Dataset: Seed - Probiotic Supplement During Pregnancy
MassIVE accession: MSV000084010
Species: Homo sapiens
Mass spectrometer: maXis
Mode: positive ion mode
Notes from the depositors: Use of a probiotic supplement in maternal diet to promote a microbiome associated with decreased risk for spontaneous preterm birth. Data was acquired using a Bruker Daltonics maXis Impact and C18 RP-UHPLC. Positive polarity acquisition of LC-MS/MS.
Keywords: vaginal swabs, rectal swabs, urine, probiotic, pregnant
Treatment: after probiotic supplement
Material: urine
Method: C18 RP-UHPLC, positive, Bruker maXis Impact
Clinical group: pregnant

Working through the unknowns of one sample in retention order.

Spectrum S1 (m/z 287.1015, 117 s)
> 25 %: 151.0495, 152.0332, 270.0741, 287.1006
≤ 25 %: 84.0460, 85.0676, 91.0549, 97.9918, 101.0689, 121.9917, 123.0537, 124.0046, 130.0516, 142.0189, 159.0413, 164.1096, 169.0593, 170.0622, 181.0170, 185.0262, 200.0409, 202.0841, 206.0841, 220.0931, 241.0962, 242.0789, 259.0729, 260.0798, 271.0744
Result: Composition C13H16N2NaO4+; not identified further. Class: Carboxylic acids and derivatives. This scan alone may not settle the call. (p = 0.98).
Annotated peaks: 91.0549: C7H7+; 123.0537: C4H8N2NaO+; 152.0332: C5H7NNaO3+; 169.0593: C5H10N2NaO3+; 202.0841: C10H13NNaO2+ (C3H3NO2 lost); 241.0962: C12H14N2NaO2+ (CH2O2 lost); 242.0789: C12H13NNaO3+ (CH3NO lost); 270.0741: C13H13NNaO4+ (NH3 lost); 287.1006: C13H16N2NaO4+ precursor

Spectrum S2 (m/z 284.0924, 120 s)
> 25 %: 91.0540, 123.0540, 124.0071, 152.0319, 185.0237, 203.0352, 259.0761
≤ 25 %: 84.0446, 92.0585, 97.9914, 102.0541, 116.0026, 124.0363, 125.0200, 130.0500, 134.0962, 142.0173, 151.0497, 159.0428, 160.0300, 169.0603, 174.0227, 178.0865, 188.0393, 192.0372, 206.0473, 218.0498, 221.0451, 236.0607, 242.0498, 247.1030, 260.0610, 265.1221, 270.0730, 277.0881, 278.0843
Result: Small ions: 130.0500 C5H8NO3+, 91.0540 C7H7+, 84.0446 C4H6NO+. Commonly read as 91.0540 (benzyl or tropylium), though other structures fit.

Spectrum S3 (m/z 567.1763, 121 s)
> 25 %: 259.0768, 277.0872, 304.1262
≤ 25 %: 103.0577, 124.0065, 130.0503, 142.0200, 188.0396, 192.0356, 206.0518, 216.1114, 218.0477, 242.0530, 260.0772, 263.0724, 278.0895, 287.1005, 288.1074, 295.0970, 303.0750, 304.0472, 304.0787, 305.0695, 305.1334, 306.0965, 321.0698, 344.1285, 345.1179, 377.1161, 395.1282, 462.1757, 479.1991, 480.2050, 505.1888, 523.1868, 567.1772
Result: Formula candidates: C30H28N2NaO8+ 0.13. Small ions: 130.0503 C5H8NO3+.

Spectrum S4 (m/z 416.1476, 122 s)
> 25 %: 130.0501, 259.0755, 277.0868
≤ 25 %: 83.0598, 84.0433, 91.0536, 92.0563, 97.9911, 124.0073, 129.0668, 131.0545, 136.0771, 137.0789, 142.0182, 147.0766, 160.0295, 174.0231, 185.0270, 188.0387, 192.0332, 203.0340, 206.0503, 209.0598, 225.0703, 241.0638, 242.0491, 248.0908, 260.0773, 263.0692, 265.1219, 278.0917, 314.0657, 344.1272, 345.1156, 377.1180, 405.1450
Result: Small ions: 147.0766 C5H11N2O3+, 130.0501 C5H8NO3+.

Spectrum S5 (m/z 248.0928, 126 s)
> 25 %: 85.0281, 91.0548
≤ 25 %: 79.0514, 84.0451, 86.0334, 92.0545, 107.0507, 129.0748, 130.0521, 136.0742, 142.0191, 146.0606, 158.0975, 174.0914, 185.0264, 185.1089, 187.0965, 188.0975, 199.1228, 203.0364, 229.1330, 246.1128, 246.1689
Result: [M+H-H2O]+ of C13H15NO5; a weak lead is N-Phenylacetylglutamic acid, O=C(O)CCC(NC(=O)Cc1ccccc1)C(=O)O or something close to it. Class: Carboxylic acids and derivatives. This scan alone may not settle the call. (p = 0.58).
Ranked candidates for C13H15NO5 [M+H-H2O]+: N-Phenylacetylglutamic acid, O=C(O)CCC(NC(=O)Cc1ccccc1)C(=O)O (40%); something else (60%)
Annotated peaks: 84.0451: C4H6NO+; 85.0281: C4H5O2+; 91.0548: C7H7+; 146.0606: C9H8NO+; 158.0975: C11H12N+ (C2H2O4 lost); 174.0914: C11H12NO+ (C2H2O3 lost)

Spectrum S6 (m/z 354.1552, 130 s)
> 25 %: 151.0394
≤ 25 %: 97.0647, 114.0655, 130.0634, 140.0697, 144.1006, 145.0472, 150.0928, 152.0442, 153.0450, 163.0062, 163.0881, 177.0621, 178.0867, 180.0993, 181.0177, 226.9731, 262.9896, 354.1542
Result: Tentative composition C17H24NO7+. This scan alone may not settle the call. (p = 0.84).
Annotated peaks: 151.0394: C8H7O3+; 354.1542: C17H24NO7+ precursor

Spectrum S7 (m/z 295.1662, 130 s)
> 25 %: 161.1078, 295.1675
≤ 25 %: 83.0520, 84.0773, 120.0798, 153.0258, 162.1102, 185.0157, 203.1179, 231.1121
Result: [M+H]+ of C15H22N2O4; probably H-Tyr-Leu-OH, CC(C)CC(NC(=O)C(N)Cc1ccc(O)cc1)C(=O)O or a near isomer. Class: Carboxylic acids and derivatives. This scan alone may not settle the call. (p = 0.88).
Ranked candidates for C15H22N2O4 [M+H]+: H-Tyr-Leu-OH, CC(C)CC(NC(=O)C(N)Cc1ccc(O)cc1)C(=O)O (36%); H-Tyr-Ile-OH, CCC(C)C(NC(=O)C(N)Cc1ccc(O)cc1)C(=O)O (8%); something else (56%)
Annotated peaks: 161.1078: C10H13N2+; 203.1179: C12H15N2O+ (C3H8O3 lost); 295.1675: C15H23N2O4+ precursor

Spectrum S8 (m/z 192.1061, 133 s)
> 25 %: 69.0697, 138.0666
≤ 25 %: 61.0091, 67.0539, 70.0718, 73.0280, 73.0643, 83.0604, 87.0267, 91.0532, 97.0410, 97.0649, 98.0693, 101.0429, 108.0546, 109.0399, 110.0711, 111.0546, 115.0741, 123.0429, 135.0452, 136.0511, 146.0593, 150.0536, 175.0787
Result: Composition C8H18NO2S+; not identified further. This scan alone may not settle the call.

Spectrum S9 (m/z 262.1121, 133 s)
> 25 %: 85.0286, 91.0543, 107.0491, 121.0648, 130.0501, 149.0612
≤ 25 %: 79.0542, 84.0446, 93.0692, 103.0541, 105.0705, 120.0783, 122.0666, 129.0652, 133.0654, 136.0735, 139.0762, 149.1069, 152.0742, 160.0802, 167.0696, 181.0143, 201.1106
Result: Tentative composition C11H20NO4S+. This spectrum alone may not be enough to confirm it. (p = 0.57).
Annotated peaks: 79.0542: C6H7+; 84.0446: C4H6NO+; 85.0286: C4H5O2+; 91.0543: C7H7+; 93.0692: C7H9+; 103.0541: C8H7+; 105.0705: C8H9+; 107.0491: C7H7O+; 121.0648: C8H9O+; 130.0501: C5H8NO3+; 133.0654: C9H9O+; 139.0762: C8H11O2+; 152.0742: C5H14NO2S+; 160.0802: C7H14NOS+

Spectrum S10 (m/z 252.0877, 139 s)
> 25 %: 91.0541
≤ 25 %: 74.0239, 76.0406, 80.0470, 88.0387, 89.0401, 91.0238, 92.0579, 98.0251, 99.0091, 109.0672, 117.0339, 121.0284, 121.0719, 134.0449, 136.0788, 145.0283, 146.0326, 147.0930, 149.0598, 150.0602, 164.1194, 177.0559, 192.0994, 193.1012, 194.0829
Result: [M+H]+ of C12H13NO5, probably Phenylacetylaspartic acid, O=C(O)CC(NC(=O)Cc1ccccc1)C(=O)O. Class: Carboxylic acids and derivatives. (p = 0.73).
Ranked candidates for C12H13NO5 [M+H]+: Phenylacetylaspartic acid, O=C(O)CC(NC(=O)Cc1ccccc1)C(=O)O (73%); something else (27%)
Annotated peaks: 74.0239: C2H4NO2+; 88.0387: C3H6NO2+; 91.0541: C7H7+ benzyl/tropylium; 117.0339: C8H5O+; 121.0284: C7H5O2+; 134.0449: C4H8NO4+; 145.0283: C9H5O2+; 149.0598: C9H9O2+; 177.0559: C10H9O3+ (C2H5NO2 lost)

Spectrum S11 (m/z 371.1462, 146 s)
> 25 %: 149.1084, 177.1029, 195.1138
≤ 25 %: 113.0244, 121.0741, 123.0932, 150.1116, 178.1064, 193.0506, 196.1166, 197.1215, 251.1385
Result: Tentative composition C16H23N2O8+. This scan alone may not settle the call. (p = 0.82).
Annotated peaks: 149.1084: C9H13N2+; 177.1029: C10H13N2O+; 195.1138: C10H15N2O2+

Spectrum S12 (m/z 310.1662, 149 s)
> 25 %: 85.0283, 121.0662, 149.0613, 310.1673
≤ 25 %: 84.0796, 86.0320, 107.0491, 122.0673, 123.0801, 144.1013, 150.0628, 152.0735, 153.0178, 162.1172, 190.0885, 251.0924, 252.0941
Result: Tentative composition C16H24NO5+. Another ion of the same compound would help confirm this. (p = 0.77).
Annotated peaks: 85.0283: C4H5O2+; 107.0491: C7H7O+; 123.0801: C8H11O+; 144.1013: C7H14NO2+; 153.0178: C7H5O4+; 251.0924: C13H15O5+ (C3H9N lost); 310.1673: C16H24NO5+ precursor

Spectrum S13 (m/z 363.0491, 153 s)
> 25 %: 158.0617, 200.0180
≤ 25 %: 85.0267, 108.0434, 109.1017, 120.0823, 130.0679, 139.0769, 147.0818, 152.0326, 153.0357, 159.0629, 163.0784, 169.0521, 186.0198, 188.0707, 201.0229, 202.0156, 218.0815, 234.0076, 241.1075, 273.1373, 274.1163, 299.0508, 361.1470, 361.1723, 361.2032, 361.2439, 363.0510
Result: [M+Na]+ of C11H20N2O4S3, probably Thujan-3-ol, CC(=O)NC(CSC(S)=NCCCC[S+](C)[O-])C(=O)O. Class: Carboxylic acids and derivatives. (p = 0.71).
Ranked candidates for C11H20N2O4S3 [M+Na]+: Thujan-3-ol, CC(=O)NC(CSC(S)=NCCCC[S+](C)[O-])C(=O)O (71%); something else (29%)
Annotated peaks: 85.0267: C2H6NaO2+; 109.1017: C8H13+; 130.0679: C6H12NS+; 147.0818: C10H11O+; 152.0326: C5H7NNaO3+; 158.0617: C5H13NNaOS+; 163.0784: C7H15O2S+; 188.0707: C11H10NO2+; 200.0180: C6H11NNaOS2+; 202.0156: C5H9NNaO4S+; 234.0076: C8H12NOS3+; 299.0508: C10H16N2NaO3S2+ (CH4OS lost); 363.0510: C11H20N2NaO4S3+ precursor

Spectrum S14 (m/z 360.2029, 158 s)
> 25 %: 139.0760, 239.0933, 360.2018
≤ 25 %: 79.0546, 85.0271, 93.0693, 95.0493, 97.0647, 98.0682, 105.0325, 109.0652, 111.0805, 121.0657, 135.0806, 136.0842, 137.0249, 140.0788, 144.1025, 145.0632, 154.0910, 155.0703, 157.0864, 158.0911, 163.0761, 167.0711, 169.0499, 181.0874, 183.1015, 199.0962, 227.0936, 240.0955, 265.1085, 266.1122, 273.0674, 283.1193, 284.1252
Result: Likely formula C17H29NO7 ([M+H]+, ion C17H30NO7+). Class: Fatty Acyls. (p = 0.90).
Annotated peaks: 95.0493: C6H7O+; 97.0647: C6H9O+; 121.0657: C8H9O+; 135.0806: C9H11O+; 139.0760: C8H11O2+; 144.1025: C7H14NO2+; 157.0864: C8H13O3+; 163.0761: C10H11O2+; 265.1085: C14H17O5+ (C3H13NO2 lost); 283.1193: C14H19O6+ (C3H11NO lost); 360.2018: C17H30NO7+ precursor

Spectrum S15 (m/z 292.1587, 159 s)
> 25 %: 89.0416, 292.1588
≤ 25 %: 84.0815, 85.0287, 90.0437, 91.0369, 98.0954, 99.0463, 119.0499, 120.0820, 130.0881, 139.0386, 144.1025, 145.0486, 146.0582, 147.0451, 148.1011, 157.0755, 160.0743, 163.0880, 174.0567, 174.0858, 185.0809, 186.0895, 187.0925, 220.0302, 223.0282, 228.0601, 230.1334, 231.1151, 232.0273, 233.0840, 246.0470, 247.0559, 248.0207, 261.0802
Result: Tentative composition C13H26NO4S+. (p = 0.78).
Annotated peaks: 84.0815: C5H10N+; 85.0287: C4H5O2+; 89.0416: C4H9S+; 119.0499: C8H7O+; 144.1025: C7H14NO2+; 147.0451: C9H7O2+; 185.0809: C9H13O4+; 292.1588: C13H26NO4S+ precursor

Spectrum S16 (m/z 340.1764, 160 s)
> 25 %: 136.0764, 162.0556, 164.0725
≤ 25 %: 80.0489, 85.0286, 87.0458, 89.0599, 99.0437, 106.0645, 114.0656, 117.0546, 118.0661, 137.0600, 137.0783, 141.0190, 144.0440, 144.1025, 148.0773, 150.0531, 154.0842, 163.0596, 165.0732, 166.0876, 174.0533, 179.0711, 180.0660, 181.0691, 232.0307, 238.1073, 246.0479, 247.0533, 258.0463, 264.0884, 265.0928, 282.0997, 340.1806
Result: Tentative composition C17H26NO6+. (p = 0.71).
Annotated peaks: 85.0286: C4H5O2+; 99.0437: C5H7O2+; 118.0661: C8H8N+; 136.0764: C8H10NO+; 137.0600: C8H9O2+; 144.0440: C9H6NO+; 144.1025: C7H14NO2+; 162.0556: C9H8NO2+; 166.0876: C9H12NO2+; 180.0660: C9H10NO3+
